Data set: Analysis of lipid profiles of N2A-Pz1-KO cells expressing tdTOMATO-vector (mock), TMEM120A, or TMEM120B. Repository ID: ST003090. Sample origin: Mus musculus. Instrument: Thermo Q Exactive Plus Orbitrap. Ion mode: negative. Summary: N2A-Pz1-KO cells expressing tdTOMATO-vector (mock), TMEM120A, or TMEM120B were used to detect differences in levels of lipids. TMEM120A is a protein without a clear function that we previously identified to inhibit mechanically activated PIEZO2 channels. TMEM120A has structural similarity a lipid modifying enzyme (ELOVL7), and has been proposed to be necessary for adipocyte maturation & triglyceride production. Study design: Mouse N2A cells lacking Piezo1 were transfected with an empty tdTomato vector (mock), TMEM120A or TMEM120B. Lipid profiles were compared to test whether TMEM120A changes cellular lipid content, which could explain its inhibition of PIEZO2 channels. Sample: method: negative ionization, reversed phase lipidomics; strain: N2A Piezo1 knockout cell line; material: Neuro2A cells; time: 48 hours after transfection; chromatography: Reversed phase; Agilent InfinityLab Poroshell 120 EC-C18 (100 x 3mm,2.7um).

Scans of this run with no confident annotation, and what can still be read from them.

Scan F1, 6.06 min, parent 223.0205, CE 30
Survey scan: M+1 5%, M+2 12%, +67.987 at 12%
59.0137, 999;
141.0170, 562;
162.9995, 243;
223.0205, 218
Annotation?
Reads as salt cluster ion (C6H9O6Na2-). Estimated probability 0.97.

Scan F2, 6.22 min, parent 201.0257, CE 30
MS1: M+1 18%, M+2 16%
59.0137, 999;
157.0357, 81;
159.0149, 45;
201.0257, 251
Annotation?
No confident match or formula.

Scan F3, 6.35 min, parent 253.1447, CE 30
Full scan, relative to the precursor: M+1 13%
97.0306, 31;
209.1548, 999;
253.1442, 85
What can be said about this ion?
Likely formula C14H22O4 ([M-H]-, ion C14H21O4-). Estimated probability 0.77.
Structure candidates for C14H22O4 [M-H]-, most likely first: C=C1C(=O)OC(CCCCCCCC)C1C(=O)O 0.14; something else 0.86
Fragment ions: m/z 253.1442 C14H21O4- (precursor); m/z 209.1548 C13H21O2- loss of CO2

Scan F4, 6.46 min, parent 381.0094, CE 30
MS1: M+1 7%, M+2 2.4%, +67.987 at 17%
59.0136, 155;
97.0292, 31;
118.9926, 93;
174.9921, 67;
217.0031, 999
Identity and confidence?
By mass alone: 59.0136 C2H3O2-. Candidate ion formulas, none certain: C9H10N4O11P- (score 0.44, explains 94%).

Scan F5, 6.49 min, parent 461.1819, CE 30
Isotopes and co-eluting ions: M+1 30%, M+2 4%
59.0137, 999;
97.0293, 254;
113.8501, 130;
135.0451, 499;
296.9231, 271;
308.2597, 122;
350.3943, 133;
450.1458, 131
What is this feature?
Candidate ion formulas, none certain: C24H29O9- (score 0.78, explains 53%). If right, neutral C24H30O9, [M-H]-. Under C24H29O9-: fragments: 135.0451 C8H7O2-, 97.0293 C5H5O2-, 59.0137 C2H3O2-.

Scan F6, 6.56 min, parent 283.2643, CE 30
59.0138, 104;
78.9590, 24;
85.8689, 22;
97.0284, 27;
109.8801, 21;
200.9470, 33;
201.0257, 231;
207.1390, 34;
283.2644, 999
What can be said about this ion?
Ion formula probably C18H35O2-. The spectrum may be mixed.

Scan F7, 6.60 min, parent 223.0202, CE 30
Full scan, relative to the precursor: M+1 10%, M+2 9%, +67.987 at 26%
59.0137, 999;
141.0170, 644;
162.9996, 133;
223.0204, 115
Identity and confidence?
Reads as salt cluster ion (C6H9O6Na2-). Estimated probability 0.97.

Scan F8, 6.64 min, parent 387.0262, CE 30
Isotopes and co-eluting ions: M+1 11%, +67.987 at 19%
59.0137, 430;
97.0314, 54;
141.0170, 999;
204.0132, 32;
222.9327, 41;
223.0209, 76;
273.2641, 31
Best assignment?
Reads as salt cluster ion (C10H15O10Na4-). Estimated probability 0.86.
